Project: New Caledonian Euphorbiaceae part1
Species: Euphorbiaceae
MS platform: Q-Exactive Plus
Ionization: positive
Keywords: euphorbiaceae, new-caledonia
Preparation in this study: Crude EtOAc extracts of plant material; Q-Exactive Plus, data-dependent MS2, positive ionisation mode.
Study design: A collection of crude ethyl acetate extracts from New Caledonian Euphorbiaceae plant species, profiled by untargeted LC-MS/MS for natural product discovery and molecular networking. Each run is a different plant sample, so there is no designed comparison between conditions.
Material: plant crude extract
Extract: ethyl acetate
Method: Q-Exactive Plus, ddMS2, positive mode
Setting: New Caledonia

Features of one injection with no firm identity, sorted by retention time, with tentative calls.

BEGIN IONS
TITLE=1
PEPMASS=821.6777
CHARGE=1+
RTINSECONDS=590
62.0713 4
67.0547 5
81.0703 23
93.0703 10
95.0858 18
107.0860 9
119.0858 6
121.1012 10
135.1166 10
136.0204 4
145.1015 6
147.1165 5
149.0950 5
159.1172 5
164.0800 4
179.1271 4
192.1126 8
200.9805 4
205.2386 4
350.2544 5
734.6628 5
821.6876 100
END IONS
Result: Fragments with one fitting formula: 119.0858 C9H11+, 107.0860 C8H11+, 95.0858 C7H11+, 93.0703 C7H9+, 81.0703 C6H9+, 67.0547 C5H7+. Formula: undetermined. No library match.

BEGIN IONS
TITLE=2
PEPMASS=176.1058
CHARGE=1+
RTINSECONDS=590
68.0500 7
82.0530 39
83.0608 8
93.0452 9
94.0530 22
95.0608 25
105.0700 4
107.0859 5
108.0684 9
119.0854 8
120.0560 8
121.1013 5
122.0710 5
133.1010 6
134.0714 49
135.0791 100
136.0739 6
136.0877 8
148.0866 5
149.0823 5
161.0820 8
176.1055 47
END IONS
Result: Fragments with one fitting formula: 149.0823 C7H9N4+, 134.0714 C7H8N3+, 119.0854 C9H11+, 68.0500 C4H6N+. Formula: undetermined. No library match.

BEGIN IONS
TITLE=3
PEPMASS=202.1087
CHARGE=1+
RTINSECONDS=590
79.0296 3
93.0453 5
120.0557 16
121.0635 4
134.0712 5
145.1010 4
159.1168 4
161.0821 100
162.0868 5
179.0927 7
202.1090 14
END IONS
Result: Fragments with one fitting formula: 120.0557 C6H6N3+, 93.0453 C5H5N2+. Formula: undetermined. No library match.

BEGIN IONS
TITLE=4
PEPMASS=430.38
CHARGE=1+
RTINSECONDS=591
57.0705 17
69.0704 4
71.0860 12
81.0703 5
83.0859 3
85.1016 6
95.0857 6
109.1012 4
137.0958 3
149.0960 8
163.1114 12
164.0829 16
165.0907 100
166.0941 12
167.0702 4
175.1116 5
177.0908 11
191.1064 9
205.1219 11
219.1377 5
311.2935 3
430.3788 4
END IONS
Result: Fragments with one fitting formula: 95.0857 C7H11+, 85.1016 C6H13+, 71.0860 C5H11+, 57.0705 C4H9+. Formula: undetermined. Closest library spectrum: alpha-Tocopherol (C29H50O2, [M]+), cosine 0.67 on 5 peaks; too weak to name it.

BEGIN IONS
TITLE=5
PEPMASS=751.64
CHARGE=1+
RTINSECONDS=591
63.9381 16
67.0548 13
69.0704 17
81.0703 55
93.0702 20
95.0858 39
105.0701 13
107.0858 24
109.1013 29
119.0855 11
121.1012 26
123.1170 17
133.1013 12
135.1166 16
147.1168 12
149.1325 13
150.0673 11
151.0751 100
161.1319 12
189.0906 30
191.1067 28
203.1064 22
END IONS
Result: Fragments with one fitting formula: 119.0855 C9H11+, 109.1013 C8H13+, 107.0858 C8H11+, 105.0701 C8H9+, 95.0858 C7H11+, 93.0702 C7H9+, 81.0703 C6H9+, 69.0704 C5H9+, 67.0548 C5H7+. Formula: undetermined. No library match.

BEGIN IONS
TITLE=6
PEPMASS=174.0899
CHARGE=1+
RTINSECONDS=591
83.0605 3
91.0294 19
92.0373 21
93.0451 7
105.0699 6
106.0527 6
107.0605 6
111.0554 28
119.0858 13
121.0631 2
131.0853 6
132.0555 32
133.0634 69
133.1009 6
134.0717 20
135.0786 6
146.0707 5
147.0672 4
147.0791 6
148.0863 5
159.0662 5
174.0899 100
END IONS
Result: Fragments with one fitting formula: 134.0717 C7H8N3+, 132.0555 C7H6N3+, 131.0853 C10H11+, 119.0858 C9H11+, 107.0605 C6H7N2+, 105.0699 C8H9+. Formula: undetermined. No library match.

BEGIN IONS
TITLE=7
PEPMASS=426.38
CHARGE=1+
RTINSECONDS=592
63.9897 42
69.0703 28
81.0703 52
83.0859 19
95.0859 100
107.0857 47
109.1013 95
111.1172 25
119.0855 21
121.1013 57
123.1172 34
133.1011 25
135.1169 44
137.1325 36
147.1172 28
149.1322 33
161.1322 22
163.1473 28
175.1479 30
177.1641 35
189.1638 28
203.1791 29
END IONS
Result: Fragments with one fitting formula: 137.1325 C10H17+, 119.0855 C9H11+, 111.1172 C8H15+, 109.1013 C8H13+, 107.0857 C8H11+, 95.0859 C7H11+, 83.0859 C6H11+, 81.0703 C6H9+, 69.0703 C5H9+. Formula: undetermined. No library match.

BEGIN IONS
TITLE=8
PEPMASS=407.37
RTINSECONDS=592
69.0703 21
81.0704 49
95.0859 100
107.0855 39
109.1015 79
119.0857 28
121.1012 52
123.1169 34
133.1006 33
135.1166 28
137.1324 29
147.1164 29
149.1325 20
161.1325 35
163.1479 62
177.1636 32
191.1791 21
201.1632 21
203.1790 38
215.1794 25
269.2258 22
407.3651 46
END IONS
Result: Fragments with one fitting formula: 137.1324 C10H17+, 119.0857 C9H11+, 109.1015 C8H13+, 107.0855 C8H11+, 95.0859 C7H11+, 81.0704 C6H9+, 69.0703 C5H9+. Formula: undetermined. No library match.

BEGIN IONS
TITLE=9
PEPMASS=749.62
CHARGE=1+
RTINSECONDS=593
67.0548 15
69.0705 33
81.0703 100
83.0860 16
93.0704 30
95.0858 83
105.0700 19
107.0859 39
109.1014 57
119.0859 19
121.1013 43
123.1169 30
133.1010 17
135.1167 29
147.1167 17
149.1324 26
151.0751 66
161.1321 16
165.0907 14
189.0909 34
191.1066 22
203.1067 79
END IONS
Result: Fragments with one fitting formula: 119.0859 C9H11+, 109.1014 C8H13+, 107.0859 C8H11+, 105.0700 C8H9+, 95.0858 C7H11+, 93.0704 C7H9+, 83.0860 C6H11+, 81.0703 C6H9+, 69.0705 C5H9+, 67.0548 C5H7+. Formula: undetermined. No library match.

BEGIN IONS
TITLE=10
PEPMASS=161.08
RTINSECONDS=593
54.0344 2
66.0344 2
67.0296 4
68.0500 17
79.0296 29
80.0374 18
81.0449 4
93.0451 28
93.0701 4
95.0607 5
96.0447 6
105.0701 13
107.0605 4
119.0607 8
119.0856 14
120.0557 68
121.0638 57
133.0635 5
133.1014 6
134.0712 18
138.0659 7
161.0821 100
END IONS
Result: Fragments with one fitting formula: 107.0605 C6H7N2+, 96.0447 C5H6NO+, 95.0607 C5H7N2+, 93.0701 C7H9+, 93.0451 C5H5N2+, 81.0449 C4H5N2+, 79.0296 C4H3N2+, 68.0500 C4H6N+, 67.0296 C3H3N2+. Formula: undetermined. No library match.

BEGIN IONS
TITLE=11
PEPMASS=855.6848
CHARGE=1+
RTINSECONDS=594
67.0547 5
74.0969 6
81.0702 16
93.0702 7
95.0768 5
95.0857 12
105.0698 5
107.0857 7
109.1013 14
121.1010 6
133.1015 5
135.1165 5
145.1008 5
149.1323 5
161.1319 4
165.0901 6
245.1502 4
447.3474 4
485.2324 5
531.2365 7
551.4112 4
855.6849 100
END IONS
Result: Fragments with one fitting formula: 109.1013 C8H13+, 107.0857 C8H11+, 105.0698 C8H9+, 95.0857 C7H11+, 93.0702 C7H9+, 81.0702 C6H9+, 74.0969 C4H12N+, 67.0547 C5H7+. Formula: undetermined. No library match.

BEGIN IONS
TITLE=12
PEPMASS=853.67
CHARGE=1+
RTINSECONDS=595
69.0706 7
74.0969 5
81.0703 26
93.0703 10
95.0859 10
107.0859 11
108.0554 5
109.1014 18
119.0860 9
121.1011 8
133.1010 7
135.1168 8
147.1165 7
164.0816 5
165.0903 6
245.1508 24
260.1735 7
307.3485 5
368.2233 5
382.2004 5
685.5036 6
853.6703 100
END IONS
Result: Fragments with one fitting formula: 119.0860 C9H11+, 109.1014 C8H13+, 108.0554 C5H6N3+, 107.0859 C8H11+, 95.0859 C7H11+, 93.0703 C7H9+, 81.0703 C6H9+, 74.0969 C4H12N+, 69.0706 C5H9+. Formula: undetermined. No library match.

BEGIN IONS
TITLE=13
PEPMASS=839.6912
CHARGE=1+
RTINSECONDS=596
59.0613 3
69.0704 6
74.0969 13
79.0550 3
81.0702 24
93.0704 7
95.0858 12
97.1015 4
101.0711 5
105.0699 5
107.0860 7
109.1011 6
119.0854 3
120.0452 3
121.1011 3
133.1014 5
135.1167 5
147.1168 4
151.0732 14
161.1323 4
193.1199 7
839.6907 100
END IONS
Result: Fragments with one fitting formula: 119.0854 C9H11+, 109.1011 C8H13+, 107.0860 C8H11+, 105.0699 C8H9+, 101.0711 C4H9N2O+, 97.1015 C7H13+, 95.0858 C7H11+, 93.0704 C7H9+, 81.0702 C6H9+, 79.0550 C6H7+, 74.0969 C4H12N+, 69.0704 C5H9+. Formula: undetermined. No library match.

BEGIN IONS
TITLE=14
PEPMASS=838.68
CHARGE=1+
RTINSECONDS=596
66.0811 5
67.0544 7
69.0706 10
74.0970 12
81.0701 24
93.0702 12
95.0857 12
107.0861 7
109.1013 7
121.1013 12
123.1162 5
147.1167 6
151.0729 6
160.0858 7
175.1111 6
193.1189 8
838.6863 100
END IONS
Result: Fragments with one fitting formula: 109.1013 C8H13+, 107.0861 C8H11+, 95.0857 C7H11+, 93.0702 C7H9+, 81.0701 C6H9+, 74.0970 C4H12N+, 69.0706 C5H9+, 67.0544 C5H7+. Formula: undetermined. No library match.

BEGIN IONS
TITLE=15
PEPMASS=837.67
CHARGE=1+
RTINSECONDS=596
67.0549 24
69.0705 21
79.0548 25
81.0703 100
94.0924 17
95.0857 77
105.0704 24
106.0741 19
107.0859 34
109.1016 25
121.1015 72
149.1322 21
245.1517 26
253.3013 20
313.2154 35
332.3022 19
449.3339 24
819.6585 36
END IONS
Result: Fragments with one fitting formula: 109.1016 C8H13+, 107.0859 C8H11+, 105.0704 C8H9+, 95.0857 C7H11+, 81.0703 C6H9+, 79.0548 C6H7+, 69.0705 C5H9+, 67.0549 C5H7+. Formula: undetermined. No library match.
